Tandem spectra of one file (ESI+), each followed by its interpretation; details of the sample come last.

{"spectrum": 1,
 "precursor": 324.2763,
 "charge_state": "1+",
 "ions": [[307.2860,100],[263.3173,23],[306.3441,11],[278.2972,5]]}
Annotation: Best ion formula, uncertain: C16H38NO5+. This ion alone may not settle the call. Much of the strong signal is not assigned to this ion. It comes off at 297 s.

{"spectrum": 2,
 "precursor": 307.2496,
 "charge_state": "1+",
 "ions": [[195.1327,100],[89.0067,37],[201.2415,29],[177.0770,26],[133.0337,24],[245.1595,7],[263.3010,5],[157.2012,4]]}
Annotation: Ion formula C16H35O5+; adduct and structure open. This scan alone may not settle the call. Much of the strong signal is not assigned to this ion. It comes off at 295 s.

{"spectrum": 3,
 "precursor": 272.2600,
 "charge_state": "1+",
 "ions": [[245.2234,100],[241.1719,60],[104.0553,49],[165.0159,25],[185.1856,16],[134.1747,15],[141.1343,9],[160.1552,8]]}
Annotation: Ion formula C16H34NO2+; adduct and structure open. Much of the strong signal is not assigned to this ion. It comes off at 279 s.

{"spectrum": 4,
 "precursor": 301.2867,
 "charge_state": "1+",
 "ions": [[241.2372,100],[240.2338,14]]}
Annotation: Best ion formula, uncertain: C17H37N2O2+. Much of the strong signal is not assigned to this ion. It comes off at 292 s.

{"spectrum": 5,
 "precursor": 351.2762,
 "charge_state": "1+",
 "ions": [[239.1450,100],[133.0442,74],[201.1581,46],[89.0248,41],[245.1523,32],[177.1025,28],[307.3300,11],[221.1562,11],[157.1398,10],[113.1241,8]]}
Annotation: Ion formula C18H39O6+; adduct and structure open. This scan alone may not settle the call. Much of the strong signal is not assigned to this ion. It comes off at 290 s.

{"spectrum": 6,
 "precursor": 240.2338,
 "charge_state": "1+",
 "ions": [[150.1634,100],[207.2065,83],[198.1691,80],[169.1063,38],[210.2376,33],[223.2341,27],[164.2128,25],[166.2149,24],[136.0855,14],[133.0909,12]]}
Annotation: Best ion formula, uncertain: C15H30NO+. This scan alone may not settle the call. Much of the strong signal is not assigned to this ion. It comes off at 289 s.

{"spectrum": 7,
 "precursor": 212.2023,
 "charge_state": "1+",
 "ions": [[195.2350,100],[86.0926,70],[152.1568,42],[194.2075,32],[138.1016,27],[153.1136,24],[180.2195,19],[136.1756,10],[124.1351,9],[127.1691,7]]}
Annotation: Best ion formula, uncertain: C13H26NO+. This scan alone may not settle the call. Much of the strong signal is not assigned to this ion. It comes off at 284 s.

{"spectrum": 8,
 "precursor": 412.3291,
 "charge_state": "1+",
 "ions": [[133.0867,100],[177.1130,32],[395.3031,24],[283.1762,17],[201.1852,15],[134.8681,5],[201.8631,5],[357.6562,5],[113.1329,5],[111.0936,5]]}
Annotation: [M+NH4]+ of C20H42O7; best candidate, uncertain: CCCCCCCCOCCOCCOCCOCCOCCOCCO. Likely class: Organooxygen compounds. Confidence 0.52. It comes off at 291 s.
Structure candidates for C20H42O7 [M+NH4]+, most likely first: CCCCCCCCOCCOCCOCCOCCOCCOCCO 52%; not listed 48%
Assigned peaks: 395.3031 = C20H43O7+ loss of NH3; 283.1762 = C12H27O7+; 201.1852 = C12H25O2+; 177.1130 = C8H17O4+; 133.0867 = C6H13O3+; 113.1329 = C8H17+

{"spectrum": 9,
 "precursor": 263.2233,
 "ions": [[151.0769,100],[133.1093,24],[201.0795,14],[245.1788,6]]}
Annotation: Ion formula C14H31O4+; adduct and structure open. This scan alone may not settle the call. Much of the strong signal is not assigned to this ion. It comes off at 304 s.

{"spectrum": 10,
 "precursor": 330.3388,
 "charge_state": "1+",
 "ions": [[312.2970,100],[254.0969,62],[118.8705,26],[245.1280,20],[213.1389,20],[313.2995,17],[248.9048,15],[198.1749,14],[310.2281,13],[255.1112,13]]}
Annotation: Best ion formula, uncertain: C20H44NO2+. Much of the strong signal is not assigned to this ion. It comes off at 269 s.

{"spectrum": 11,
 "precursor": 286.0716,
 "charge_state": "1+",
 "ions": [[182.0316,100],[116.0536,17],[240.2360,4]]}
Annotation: Best ion formula, uncertain: C10H13ClN5O3+. Confidence 0.62. It comes off at 267 s.
Assigned peaks: 182.0316 = C5H4N5O3+

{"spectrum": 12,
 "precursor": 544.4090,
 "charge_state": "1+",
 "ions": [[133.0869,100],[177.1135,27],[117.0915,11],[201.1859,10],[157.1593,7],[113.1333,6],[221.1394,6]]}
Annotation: [M+NH4]+ of C26H54O10; best candidate, uncertain: CCCCCCCCOCCOCCOCCOCCOCCOCCOCCOCCOCCO. Likely class: Organooxygen compounds. Confidence 0.55. It comes off at 270 s.
Structure candidates for C26H54O10 [M+NH4]+, most likely first: CCCCCCCCOCCOCCOCCOCCOCCOCCOCCOCCOCCO 55%; CCCCC(CC)COCCOCCOCCOCCOCCOCCOCCOCCOCCO 6%; not listed 39%
Assigned peaks: 221.1394 = C10H21O5+; 201.1859 = C12H25O2+; 177.1135 = C8H17O4+; 157.1593 = C10H21O+; 133.0869 = C6H13O3+; 117.0915 = C6H13O2+; 113.1333 = C8H17+

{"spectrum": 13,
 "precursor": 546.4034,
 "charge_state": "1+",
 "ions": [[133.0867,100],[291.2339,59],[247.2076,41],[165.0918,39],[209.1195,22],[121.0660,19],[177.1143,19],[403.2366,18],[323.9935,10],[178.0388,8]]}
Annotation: Tentatively CCCCCCCCCc1ccc(OCCOCCOCCOCCOCCOCCOCCO)cc1 or a related isomer (C29H52O8, [M+NH4]+). Confidence 0.51. It comes off at 285 s.
Structure candidates for C29H52O8 [M+NH4]+, most likely first: CCCCCCCCCc1ccc(OCCOCCOCCOCCOCCOCCOCCO)cc1 21%; CCCCCCC(C)(C)c1ccc(OCCOCCOCCOCCOCCOCCOCCO)cc1 17%; not listed 62%
Assigned peaks: 291.2339 = C19H31O2+; 247.2076 = C17H27O+; 165.0918 = C10H13O2+; 121.0660 = C8H9O+

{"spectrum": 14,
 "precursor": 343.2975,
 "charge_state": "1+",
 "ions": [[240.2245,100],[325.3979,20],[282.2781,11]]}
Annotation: Best ion formula, uncertain: C19H39N2O3+. Much of the strong signal is not assigned to this ion. It comes off at 287 s.

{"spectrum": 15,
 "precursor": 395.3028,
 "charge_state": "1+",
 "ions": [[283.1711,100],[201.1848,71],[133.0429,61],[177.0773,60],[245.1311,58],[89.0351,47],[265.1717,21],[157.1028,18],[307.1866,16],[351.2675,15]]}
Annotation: Best ion formula, uncertain: C20H43O7+. This scan alone may not settle the call. Much of the strong signal is not assigned to this ion. It comes off at 287 s.

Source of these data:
Species: Homo sapiens
Mass spectrometer: LTQ Orbitrap Velos
Time: 48 h
Material: cells
Treatment: viral protein NSP5 plasmid
Strain: HEK293T
Project: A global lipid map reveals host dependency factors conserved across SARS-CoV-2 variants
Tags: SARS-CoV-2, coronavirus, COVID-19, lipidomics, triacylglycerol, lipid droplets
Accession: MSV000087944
